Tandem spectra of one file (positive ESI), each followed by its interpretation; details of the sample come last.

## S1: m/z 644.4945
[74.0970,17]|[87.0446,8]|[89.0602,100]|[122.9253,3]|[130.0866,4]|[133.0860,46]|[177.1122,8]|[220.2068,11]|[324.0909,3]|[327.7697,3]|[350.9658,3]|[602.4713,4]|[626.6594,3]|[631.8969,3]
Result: Fragments: 220.2068 C15H26N+, 133.0860 C6H13O3+, 89.0602 C4H9O2+, 87.0446 C4H7O2+. Tentatively CCCCCCCCCCCCOCCOCCOCCOCCOCCOCCOCCOCCOCCOCCO or a related isomer (C32H66O11, [M+NH4]+). Likely class: Organooxygen compounds. Estimated probability 0.64. tR 620 s.
Possible structures for C32H66O11 [M+NH4]+ (probability): CCCCCCCCCCCCOCCOCCOCCOCCOCCOCCOCCOCCOCCOCCO (0.64); other (0.36)

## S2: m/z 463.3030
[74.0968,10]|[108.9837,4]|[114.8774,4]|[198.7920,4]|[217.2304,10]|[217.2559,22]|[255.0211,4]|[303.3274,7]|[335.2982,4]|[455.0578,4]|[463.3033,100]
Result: Ion formula C25H44NaO6+; adduct and structure open. This ion alone may not settle the call. tR 621 s.

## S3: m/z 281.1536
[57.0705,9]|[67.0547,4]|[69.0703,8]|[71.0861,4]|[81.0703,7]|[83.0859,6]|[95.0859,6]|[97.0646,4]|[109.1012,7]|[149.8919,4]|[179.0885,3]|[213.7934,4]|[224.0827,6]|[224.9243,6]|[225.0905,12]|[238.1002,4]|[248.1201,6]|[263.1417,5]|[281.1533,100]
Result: Mass differences fit C4H8 to 225.0905. Peaks explained: 109.1012 C8H13+, 95.0859 C7H11+, 83.0859 C6H11+, 81.0703 C6H9+, 69.0703 C5H9+, 57.0705 C4H9+. Ion formula C19H21O2+; adduct and structure open. Estimated probability 0.99. tR 620 s.

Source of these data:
Source given for the study: environmental samples
Instrument: Q Exactive
Preparation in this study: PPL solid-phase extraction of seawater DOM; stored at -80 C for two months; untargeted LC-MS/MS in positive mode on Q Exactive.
Method: LC-MS/MS positive mode, Q Exactive
Setting: CTD cast seawater
Material: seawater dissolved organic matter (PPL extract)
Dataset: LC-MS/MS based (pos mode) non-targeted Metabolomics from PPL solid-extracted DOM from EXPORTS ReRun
